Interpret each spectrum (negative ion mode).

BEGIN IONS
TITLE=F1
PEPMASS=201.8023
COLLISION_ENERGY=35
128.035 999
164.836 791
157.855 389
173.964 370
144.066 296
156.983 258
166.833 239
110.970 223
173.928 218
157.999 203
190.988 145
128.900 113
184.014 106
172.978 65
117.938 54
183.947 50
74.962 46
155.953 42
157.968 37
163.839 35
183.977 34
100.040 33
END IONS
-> Reads as inorganic or metal-containing ion.

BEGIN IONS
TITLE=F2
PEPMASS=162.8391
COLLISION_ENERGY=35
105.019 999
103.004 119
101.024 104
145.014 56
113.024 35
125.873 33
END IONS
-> Reads as inorganic or metal-containing ion. A better scan would help confirm this.

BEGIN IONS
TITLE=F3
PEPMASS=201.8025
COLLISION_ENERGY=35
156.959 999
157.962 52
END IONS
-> Reads as inorganic or metal-containing ion.

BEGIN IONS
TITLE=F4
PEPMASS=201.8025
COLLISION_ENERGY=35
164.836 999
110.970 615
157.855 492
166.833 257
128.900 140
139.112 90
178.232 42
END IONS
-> Reads as inorganic or metal-containing ion.

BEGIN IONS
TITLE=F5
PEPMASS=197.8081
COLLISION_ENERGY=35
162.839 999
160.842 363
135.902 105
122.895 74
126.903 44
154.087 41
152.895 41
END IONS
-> Reads as inorganic or metal-containing ion.

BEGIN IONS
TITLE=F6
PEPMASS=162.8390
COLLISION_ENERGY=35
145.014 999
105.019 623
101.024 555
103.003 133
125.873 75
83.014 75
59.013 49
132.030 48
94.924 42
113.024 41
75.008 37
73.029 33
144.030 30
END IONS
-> Reads as inorganic or metal-containing ion. A better scan would help confirm this.

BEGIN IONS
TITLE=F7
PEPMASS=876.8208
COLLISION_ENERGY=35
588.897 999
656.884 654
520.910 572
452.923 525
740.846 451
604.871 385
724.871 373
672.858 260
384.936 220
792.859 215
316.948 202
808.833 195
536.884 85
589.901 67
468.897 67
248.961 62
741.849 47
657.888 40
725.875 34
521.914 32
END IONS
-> Likely salt cluster ion: C13H9O22F6Na9K-.

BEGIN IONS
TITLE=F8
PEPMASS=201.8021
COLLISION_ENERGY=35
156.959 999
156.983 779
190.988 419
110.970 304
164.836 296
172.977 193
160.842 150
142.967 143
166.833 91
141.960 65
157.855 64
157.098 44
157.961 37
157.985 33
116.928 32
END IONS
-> Reads as inorganic or metal-containing ion.

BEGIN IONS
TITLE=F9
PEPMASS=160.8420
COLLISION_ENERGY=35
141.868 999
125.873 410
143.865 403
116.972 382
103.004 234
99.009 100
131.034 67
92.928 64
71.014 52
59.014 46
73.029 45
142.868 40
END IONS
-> Reads as inorganic or metal-containing ion.

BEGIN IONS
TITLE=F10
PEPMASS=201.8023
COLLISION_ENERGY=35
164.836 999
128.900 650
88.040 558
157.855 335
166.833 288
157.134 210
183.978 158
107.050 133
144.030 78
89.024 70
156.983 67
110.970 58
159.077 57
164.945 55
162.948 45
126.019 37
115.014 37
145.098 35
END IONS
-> Reads as inorganic or metal-containing ion. A better scan would help confirm this.

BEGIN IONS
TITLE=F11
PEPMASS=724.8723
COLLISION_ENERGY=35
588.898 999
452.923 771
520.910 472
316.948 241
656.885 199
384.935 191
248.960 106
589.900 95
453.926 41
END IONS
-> Likely salt cluster ion: C11H7O18F6Na8-.

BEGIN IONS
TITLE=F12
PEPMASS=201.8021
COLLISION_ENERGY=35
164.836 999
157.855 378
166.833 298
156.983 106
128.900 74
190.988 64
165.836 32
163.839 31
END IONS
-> Reads as inorganic or metal-containing ion.

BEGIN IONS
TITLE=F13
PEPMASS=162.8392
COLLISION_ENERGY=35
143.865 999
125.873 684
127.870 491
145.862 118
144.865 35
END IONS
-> Reads as inorganic or metal-containing ion.

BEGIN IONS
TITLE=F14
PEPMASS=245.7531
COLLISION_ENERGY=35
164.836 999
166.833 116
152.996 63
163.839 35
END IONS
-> Reads as inorganic or metal-containing ion.

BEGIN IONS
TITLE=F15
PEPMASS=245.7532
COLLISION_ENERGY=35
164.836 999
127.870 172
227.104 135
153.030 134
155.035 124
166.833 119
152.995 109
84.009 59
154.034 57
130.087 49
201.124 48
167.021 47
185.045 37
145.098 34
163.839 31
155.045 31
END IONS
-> Reads as inorganic or metal-containing ion. A better scan would help confirm this.

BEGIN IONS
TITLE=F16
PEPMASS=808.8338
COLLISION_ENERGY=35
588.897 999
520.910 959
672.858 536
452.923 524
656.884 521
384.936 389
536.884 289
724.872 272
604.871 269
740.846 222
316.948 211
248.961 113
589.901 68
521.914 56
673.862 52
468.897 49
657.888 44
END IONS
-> Likely salt cluster ion: C12H12O24Na10K-.
